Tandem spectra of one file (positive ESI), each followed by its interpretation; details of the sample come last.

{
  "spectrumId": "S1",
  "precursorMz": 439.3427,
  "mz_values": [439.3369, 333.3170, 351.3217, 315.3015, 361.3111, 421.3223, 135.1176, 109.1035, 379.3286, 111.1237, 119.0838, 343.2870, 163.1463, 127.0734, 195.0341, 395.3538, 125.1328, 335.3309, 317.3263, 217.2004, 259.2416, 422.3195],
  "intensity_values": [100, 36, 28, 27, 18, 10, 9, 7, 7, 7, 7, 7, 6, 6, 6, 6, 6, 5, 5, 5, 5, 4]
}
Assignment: Neutral losses: CO2 to 395.3538. Low-mass fragments fit 135.1176 C10H15+, 125.1328 C9H17+. Formula: undetermined. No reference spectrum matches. Observed at 242 s.

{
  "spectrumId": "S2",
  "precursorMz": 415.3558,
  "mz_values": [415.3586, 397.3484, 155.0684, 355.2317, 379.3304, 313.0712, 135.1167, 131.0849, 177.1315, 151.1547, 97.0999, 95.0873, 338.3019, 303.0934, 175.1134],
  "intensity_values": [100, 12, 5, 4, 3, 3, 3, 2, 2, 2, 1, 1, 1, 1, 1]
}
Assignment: Tentative composition C28H47O2+. A better scan would help confirm this. Observed at 244 s.

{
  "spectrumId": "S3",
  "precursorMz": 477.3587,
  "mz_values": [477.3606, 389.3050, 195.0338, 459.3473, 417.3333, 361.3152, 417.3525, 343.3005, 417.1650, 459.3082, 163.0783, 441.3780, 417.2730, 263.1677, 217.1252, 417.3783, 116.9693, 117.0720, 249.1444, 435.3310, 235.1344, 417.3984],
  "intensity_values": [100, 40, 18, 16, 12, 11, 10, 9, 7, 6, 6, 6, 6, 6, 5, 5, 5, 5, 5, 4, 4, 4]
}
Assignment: Tentative composition C29H49O5+. Observed at 245 s.

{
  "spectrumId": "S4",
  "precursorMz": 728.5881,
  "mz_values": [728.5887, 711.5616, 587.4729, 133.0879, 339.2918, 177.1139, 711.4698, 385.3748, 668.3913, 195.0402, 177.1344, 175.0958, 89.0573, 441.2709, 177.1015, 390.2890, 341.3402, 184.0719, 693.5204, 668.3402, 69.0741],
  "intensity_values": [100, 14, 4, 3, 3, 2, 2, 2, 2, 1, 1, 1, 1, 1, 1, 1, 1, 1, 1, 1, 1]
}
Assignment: Tentative composition C38H82NO11+. A better scan would help confirm this. Observed at 248 s.
Peaks: m/z 728.5887 C38H82NO11+ precursor | m/z 711.5616 C38H79O11+ (NH3 lost) | m/z 341.3402 C22H45O2+ | m/z 339.2918 C21H39O3+ | m/z 175.0958 C8H15O4+

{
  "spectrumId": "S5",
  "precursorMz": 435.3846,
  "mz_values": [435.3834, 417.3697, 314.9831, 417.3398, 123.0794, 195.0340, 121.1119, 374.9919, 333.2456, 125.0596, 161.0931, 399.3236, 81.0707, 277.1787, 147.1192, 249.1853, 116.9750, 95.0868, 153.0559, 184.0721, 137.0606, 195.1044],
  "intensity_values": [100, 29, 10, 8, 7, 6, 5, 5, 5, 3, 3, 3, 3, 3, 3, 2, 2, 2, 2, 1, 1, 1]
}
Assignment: Tentative composition C28H51O3+. Observed at 249 s.

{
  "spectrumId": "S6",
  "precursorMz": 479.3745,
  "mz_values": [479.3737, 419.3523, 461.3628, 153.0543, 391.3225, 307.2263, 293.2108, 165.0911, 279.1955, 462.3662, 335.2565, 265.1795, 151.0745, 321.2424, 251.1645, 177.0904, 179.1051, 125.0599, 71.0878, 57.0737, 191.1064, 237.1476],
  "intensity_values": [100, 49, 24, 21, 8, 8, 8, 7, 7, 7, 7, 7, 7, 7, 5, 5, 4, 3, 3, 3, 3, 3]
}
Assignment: C29H51O5+; most likely C29H50O5 as [M+H]+. No structure assigned. Observed at 249 s.
Peaks: m/z 479.3737 C29H51O5+ precursor | m/z 461.3628 C29H49O4+ (H2O lost) | m/z 419.3523 C27H47O3+ (C2H4O2 lost) | m/z 391.3225 C25H43O3+ (C4H8O2 lost) | m/z 335.2565 C21H35O3+ | m/z 321.2424 C20H33O3+ | m/z 307.2263 C19H31O3+ | m/z 293.2108 C18H29O3+ | m/z 279.1955 C17H27O3+ | m/z 265.1795 C16H25O3+ | m/z 251.1645 C15H23O3+ | m/z 237.1476 C14H21O3+ | m/z 191.1064 C12H15O2+ | m/z 177.0904 C11H13O2+ | m/z 165.0911 C10H13O2+ | m/z 153.0543 C8H9O3+ | m/z 125.0599 C7H9O2+

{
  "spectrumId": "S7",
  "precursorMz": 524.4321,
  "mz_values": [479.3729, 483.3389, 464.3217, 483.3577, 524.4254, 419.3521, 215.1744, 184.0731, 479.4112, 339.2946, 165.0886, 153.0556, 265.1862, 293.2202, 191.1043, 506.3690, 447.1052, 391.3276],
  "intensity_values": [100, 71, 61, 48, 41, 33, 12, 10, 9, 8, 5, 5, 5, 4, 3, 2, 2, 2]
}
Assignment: Neutral losses: C2H7N to 479.3729. Low-mass fragments fit 153.0556 C8H9O3+. Formula: undetermined. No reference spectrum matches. Observed at 250 s.

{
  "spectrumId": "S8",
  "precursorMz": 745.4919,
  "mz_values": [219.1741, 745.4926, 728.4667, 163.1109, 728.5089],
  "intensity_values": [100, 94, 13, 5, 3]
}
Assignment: [M+NH4]+ of C44H61N3O6; best candidate, uncertain: CC(C)(C)c1cc(Cn2c(=O)n(Cc3cc(C(C)(C)C)c(O)c(C(C)(C)C)c3)c(=O)n(Cc3cc(C(C)(C)C)c(O)c(C(C)(C)C)c3)c2=O)ccc1O. Observed at 255 s.
Chance of each structure for C44H61N3O6 [M+NH4]+: CC(C)(C)c1cc(Cn2c(=O)n(Cc3cc(C(C)(C)C)c(O)c(C(C)(C)C)c3)c(=O)n(Cc3cc(C(C)(C)C)c(O)c(C(C)(C)C)c3)c2=O)ccc1O (0.67) | not listed (0.33)
Peaks: m/z 745.4926 C44H65N4O6+ precursor | m/z 728.4667 C44H62N3O6+ (NH3 lost) | m/z 219.1741 C15H23O+

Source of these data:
Species named by the depositors: Homo sapiens/Rattus norvegicus
Sample metadata: method: QTOF positive mode
Dataset: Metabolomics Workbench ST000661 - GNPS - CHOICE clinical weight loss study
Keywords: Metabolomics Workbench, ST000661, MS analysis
